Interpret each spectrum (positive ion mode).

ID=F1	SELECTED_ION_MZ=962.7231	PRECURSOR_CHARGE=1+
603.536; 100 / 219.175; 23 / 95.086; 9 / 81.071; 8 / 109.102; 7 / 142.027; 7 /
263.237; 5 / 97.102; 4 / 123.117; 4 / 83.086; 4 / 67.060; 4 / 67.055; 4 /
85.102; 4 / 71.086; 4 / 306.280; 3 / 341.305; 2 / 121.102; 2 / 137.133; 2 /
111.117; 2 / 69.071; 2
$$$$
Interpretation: Fragments with one fitting formula: 109.102 C8H13+, 95.086 C7H11+, 81.071 C6H9+. Retention time: 13.7 min. Energy setting: 27.5.

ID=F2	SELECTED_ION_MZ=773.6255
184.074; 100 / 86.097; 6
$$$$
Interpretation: Likely the lipid PC O-36:2 (C44H86NO7P, [M+H]+). What was isolated is the M+1 isotope of that ion. The spectrum may be mixed. Retention time: 13.7 min. Energy setting: 27.5.

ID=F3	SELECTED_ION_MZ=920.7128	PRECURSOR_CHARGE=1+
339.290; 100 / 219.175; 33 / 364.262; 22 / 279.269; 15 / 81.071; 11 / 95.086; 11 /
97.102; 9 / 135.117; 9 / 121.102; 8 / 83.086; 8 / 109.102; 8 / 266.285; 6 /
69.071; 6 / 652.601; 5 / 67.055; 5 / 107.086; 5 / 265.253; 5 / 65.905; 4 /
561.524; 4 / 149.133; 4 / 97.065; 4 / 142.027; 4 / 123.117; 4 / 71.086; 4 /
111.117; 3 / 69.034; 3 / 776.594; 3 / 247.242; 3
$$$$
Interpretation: Fragments with one fitting formula: 135.117 C10H15+, 121.102 C9H13+, 109.102 C8H13+, 97.102 C7H13+, 95.086 C7H11+, 83.086 C6H11+, 81.071 C6H9+, 69.071 C5H9+. Retention time: 14.1 min. Energy setting: 27.5.

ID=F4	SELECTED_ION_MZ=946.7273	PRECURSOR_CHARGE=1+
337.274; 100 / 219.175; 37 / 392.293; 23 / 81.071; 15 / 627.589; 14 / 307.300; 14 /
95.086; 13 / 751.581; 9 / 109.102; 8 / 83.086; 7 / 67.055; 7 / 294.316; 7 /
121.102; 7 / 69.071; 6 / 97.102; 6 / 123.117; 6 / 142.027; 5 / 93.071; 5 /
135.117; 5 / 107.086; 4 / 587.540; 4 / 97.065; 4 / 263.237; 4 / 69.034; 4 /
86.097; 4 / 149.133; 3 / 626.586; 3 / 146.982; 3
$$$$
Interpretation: Best ion formula, uncertain: C56H101NO8P+. Retention time: 14.4 min. Energy setting: 27.5.
Peak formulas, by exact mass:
  67.055 C5H7+
  69.071 C5H9+
  81.071 C6H9+
  83.086 C6H11+
  93.071 C7H9+
  95.086 C7H11+
  97.065 C6H9O+
  97.102 C7H13+
  107.086 C8H11+
  109.102 C8H13+
  121.102 C9H13+
  123.117 C9H15+
  135.117 C10H15+
  142.027 C2H9NO4P+
  219.175 C15H23O+
  294.316 C20H40N+
  307.300 C21H39O+
  337.274 C21H37O3+
  392.293 C20H43NO4P+

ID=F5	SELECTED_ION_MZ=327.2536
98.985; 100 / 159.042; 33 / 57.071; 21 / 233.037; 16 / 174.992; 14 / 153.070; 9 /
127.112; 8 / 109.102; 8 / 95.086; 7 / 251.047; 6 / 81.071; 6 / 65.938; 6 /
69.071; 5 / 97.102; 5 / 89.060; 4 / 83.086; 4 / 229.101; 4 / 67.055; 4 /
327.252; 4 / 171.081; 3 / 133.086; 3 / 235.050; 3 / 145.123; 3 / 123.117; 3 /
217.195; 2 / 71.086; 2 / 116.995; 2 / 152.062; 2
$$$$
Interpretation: Best ion formula, uncertain: C19H35O4+. May be an in-source fragment. The spectrum may be mixed. Retention time: 14.7 min. Energy setting: 27.5.

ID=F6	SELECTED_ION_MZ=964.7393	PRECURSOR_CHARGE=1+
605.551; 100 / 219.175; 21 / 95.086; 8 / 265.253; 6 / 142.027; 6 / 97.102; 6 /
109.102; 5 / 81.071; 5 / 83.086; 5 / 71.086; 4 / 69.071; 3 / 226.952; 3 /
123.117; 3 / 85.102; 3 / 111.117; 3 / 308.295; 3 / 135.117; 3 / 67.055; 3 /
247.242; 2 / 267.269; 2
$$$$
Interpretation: Fragments with one fitting formula: 109.102 C8H13+, 97.102 C7H13+, 95.086 C7H11+. Retention time: 14.7 min. Energy setting: 27.5.

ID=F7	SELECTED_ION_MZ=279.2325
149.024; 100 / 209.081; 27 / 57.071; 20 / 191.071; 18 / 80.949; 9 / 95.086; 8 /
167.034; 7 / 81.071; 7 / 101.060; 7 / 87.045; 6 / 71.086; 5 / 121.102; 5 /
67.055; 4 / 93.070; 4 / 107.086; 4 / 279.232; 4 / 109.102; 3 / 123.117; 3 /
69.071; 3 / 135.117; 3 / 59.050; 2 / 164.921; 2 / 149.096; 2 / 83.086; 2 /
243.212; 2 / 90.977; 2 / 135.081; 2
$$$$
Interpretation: Ion formula C18H31O2+; adduct and structure open. This ion alone may not settle the call. Some main peaks are unassigned, so the spectrum may be mixed. The spectrum may be mixed. Retention time: 15.5 min. Energy setting: 27.5.

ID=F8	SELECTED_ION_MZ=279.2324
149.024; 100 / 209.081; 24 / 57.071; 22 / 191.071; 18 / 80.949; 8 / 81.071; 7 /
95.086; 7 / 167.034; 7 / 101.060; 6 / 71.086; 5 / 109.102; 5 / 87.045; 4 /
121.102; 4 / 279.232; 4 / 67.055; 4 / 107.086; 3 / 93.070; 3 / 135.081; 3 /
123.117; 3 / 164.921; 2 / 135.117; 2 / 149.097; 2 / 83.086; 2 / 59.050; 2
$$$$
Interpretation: Ion formula C18H31O2+; adduct and structure open. This ion alone may not settle the call. Some main peaks are unassigned, so the spectrum may be mixed. The spectrum may be mixed. Retention time: 16.0 min. Energy setting: 27.5.

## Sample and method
Source: Homo sapiens
Acquired on: Thermo Q Exactive Orbitrap
Material: adipose tissue
Extract: acetonitrile phase (polar lipids)
Clinical group: healthy
This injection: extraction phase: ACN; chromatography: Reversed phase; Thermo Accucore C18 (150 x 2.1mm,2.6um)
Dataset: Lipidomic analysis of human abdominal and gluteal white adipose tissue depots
